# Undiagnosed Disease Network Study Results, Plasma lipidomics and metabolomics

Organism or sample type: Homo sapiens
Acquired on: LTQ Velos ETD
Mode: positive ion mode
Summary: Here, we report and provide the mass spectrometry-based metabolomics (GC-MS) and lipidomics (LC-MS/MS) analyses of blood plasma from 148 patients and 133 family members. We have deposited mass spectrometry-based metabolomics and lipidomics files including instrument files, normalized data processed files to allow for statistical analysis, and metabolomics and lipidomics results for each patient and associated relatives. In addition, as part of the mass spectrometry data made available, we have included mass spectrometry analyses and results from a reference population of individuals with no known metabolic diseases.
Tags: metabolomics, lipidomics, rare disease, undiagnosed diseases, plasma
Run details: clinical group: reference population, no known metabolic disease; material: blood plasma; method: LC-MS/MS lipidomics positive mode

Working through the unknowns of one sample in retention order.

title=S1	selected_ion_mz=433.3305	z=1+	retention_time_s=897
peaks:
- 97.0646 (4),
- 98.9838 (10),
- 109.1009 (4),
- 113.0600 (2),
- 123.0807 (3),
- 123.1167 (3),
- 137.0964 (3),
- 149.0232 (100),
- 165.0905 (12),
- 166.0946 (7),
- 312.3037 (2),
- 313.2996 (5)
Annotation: Ion formula probably C27H45O4+.
Peak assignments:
149.0232: C8H5O3+
165.0905: C10H13O2+

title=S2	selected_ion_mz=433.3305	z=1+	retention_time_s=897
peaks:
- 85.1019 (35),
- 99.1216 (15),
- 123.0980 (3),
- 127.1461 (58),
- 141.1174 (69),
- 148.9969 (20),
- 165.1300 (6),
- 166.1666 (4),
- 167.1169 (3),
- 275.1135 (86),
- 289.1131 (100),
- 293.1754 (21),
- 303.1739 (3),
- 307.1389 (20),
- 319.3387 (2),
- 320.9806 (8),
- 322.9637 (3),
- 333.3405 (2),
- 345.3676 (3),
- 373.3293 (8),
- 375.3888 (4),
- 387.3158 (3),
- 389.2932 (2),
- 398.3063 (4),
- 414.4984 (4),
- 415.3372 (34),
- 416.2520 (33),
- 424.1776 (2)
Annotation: Ion formula probably C27H45O4+. A better scan would help confirm this. Much of the strong signal is not assigned to this ion.

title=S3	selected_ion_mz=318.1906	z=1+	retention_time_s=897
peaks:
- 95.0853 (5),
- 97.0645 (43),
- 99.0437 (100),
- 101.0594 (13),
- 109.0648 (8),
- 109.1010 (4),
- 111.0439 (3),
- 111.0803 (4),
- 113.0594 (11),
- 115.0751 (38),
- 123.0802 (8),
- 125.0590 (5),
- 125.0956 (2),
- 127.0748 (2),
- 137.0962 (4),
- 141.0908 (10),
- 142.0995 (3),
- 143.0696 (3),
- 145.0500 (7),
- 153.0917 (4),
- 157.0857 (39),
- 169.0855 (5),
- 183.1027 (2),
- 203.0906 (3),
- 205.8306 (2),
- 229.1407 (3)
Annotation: Likely formula C15H24O6 ([M+NH4]+, ion C15H28NO6+).
Ranked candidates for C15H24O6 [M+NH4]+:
CC=COC1C(C2COC(C)(C)O2)OC2OC(C)(C)OC21 11%
not listed 89%
Peak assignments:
95.0853: C7H11+
97.0645: C6H9O+
99.0437: C5H7O2+
101.0594: C5H9O2+
109.0648: C7H9O+
113.0594: C6H9O2+
115.0751: C6H11O2+
123.0802: C8H11O+
125.0590: C7H9O2+
137.0962: C9H13O+
141.0908: C8H13O2+
145.0500: C6H9O4+
157.0857: C8H13O3+
169.0855: C9H13O3+

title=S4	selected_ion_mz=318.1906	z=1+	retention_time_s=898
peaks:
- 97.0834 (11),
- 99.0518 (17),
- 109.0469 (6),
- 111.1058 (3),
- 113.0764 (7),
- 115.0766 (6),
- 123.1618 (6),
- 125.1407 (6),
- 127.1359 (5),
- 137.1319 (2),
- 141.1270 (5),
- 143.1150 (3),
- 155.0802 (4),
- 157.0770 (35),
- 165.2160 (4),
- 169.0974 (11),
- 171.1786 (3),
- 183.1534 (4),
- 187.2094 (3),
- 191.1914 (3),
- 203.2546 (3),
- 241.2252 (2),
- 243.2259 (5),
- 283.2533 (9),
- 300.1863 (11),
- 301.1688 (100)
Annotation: Ion formula C15H28NO6+; adduct and structure open. A better scan would help confirm this.

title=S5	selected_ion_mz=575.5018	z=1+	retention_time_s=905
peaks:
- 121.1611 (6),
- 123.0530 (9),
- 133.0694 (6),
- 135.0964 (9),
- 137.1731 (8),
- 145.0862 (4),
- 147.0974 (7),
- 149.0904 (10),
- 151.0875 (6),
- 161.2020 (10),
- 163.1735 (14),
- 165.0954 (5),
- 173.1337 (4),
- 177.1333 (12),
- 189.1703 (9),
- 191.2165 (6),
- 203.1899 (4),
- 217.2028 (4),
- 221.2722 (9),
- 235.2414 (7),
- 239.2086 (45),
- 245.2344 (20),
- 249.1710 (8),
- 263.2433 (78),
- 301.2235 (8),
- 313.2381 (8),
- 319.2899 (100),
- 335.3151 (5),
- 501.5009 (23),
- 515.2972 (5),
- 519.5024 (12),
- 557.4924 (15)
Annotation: Ion formula C37H67O4+; adduct and structure open. A better scan would help confirm this.

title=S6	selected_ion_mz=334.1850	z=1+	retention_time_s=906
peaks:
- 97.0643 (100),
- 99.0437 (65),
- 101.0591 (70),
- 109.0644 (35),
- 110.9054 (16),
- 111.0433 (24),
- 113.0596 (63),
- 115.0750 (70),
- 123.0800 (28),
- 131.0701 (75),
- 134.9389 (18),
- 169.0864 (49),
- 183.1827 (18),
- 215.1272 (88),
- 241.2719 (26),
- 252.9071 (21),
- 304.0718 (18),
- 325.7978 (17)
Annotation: Ion formula probably C15H28NO7+. The call may need more than this one scan.
Peak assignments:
97.0643: C6H9O+
99.0437: C5H7O2+
101.0591: C5H9O2+
109.0644: C7H9O+
111.0433: C6H7O2+
113.0596: C6H9O2+
115.0750: C6H11O2+
123.0800: C8H11O+
131.0701: C6H11O3+
169.0864: C9H13O3+
215.1272: C11H19O4+

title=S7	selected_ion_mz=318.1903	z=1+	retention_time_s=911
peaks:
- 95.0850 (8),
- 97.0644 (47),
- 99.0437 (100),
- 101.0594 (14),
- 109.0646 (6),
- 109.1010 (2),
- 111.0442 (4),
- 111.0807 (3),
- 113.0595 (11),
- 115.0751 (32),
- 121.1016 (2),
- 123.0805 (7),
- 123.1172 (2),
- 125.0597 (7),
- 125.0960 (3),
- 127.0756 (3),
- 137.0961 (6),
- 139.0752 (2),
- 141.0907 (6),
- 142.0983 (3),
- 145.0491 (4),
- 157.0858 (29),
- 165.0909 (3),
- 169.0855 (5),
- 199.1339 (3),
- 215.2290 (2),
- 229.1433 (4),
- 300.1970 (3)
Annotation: Likely formula C15H24O6 ([M+NH4]+, ion C15H28NO6+).
Ranked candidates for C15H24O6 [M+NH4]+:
CC=COC1C(C2COC(C)(C)O2)OC2OC(C)(C)OC21 11%
not listed 89%
Peak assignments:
95.0850: C7H11+
97.0644: C6H9O+
99.0437: C5H7O2+
101.0594: C5H9O2+
109.0646: C7H9O+
111.0442: C6H7O2+
113.0595: C6H9O2+
115.0751: C6H11O2+
123.0805: C8H11O+
125.0597: C7H9O2+
137.0961: C9H13O+
141.0907: C8H13O2+
145.0491: C6H9O4+
157.0858: C8H13O3+
169.0855: C9H13O3+

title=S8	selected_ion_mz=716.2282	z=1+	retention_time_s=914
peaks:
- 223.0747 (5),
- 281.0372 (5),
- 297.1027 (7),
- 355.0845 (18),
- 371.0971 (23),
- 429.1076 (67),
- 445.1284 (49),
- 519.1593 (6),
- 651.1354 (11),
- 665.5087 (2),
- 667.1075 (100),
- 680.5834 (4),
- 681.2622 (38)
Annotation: Likely siloxane background ion. A better scan would help confirm this.

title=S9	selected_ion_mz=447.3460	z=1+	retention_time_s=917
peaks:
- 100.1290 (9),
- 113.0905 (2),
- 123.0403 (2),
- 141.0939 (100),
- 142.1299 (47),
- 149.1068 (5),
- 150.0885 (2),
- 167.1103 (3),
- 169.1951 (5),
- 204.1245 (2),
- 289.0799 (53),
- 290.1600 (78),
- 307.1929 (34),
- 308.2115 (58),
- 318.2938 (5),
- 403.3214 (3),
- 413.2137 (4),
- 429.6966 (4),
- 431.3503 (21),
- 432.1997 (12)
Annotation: Ion formula probably C28H47O4+. Much of the strong signal is not assigned to this ion.

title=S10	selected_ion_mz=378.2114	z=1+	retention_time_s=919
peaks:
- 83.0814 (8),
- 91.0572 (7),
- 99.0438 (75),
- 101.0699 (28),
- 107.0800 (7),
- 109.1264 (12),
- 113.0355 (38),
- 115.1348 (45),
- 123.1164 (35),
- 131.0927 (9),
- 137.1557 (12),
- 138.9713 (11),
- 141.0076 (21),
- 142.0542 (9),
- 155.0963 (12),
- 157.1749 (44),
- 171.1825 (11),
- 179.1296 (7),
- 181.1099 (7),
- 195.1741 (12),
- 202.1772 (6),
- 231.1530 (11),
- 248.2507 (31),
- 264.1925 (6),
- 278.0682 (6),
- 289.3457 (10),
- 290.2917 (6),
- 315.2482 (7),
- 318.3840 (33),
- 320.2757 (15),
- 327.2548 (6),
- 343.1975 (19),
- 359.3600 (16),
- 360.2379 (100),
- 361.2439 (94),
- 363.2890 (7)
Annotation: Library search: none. No confident formula. Small ions: 123.1164 C9H15+, 99.0438 C5H7O2+.

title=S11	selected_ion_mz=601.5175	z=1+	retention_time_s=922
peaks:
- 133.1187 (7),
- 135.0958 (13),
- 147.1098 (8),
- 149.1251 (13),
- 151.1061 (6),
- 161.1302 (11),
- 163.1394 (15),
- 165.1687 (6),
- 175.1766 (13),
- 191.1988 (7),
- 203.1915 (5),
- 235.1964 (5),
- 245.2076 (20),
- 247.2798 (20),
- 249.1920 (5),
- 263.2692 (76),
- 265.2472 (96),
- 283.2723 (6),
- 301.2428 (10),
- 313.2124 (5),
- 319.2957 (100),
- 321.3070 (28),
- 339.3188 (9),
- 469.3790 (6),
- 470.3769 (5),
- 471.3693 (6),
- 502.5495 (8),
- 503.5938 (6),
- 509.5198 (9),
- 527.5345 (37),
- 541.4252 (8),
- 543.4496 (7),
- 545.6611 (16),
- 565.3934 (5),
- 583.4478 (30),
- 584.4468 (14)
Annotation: Ion formula probably C39H69O4+.

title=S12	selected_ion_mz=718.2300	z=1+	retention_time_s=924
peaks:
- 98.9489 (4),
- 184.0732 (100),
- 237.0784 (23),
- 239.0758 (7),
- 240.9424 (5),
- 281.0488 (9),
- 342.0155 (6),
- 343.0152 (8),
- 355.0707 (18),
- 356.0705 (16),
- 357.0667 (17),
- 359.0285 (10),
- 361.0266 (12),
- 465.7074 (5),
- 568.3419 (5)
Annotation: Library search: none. Tentative formulas, best first: C27H45NO19P+ (84% of fragment height).

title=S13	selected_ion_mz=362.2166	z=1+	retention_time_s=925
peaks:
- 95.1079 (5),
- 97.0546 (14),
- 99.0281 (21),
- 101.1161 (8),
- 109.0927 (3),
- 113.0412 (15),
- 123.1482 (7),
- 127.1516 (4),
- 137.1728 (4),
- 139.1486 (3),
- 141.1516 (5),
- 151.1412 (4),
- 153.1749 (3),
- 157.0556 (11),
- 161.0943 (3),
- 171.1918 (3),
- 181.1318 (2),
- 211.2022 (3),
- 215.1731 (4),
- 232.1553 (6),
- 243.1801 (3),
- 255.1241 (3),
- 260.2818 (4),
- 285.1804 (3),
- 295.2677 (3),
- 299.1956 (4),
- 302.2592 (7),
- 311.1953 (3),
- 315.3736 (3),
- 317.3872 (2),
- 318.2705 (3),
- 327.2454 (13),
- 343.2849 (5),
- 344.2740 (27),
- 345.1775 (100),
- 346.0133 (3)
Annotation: Ion formula C17H32NO7+; adduct and structure open. A better scan would help confirm this.

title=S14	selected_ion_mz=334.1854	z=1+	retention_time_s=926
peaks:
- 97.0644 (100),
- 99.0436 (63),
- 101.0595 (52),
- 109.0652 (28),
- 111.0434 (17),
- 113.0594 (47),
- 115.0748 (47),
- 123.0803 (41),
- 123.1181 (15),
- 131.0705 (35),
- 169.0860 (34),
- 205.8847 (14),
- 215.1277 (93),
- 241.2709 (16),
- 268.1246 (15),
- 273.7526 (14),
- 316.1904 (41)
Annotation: Ion formula probably C15H28NO7+. The call may need more than this one scan.
Peak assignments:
97.0644: C6H9O+
99.0436: C5H7O2+
101.0595: C5H9O2+
109.0652: C7H9O+
111.0434: C6H7O2+
113.0594: C6H9O2+
115.0748: C6H11O2+
123.0803: C8H11O+
131.0705: C6H11O3+
169.0860: C9H13O3+
215.1277: C11H19O4+

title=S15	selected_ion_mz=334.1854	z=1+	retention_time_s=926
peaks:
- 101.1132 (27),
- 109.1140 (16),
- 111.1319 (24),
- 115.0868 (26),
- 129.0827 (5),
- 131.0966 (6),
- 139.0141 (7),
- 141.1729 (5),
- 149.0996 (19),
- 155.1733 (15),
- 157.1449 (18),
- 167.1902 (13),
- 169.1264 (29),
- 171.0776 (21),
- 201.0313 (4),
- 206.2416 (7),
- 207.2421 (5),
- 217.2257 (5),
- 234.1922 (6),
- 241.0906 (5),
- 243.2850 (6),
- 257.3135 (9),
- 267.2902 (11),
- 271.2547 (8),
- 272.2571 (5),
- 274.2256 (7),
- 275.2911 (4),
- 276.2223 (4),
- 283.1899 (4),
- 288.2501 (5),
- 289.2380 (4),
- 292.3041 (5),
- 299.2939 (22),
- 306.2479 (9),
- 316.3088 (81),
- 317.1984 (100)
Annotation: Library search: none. No confident formula. Small ions: 139.0141 C5H3N2O3+, 115.0868 C5H11N2O+.

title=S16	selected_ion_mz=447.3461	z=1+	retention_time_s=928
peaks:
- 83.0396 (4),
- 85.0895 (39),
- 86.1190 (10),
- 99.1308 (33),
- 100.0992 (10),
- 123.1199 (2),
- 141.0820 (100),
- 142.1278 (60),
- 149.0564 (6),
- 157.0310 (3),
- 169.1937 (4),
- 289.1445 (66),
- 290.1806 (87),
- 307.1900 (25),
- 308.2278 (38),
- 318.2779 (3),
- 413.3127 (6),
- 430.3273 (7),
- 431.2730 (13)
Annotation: Ion formula probably C28H47O4+. Much of the strong signal is not assigned to this ion.
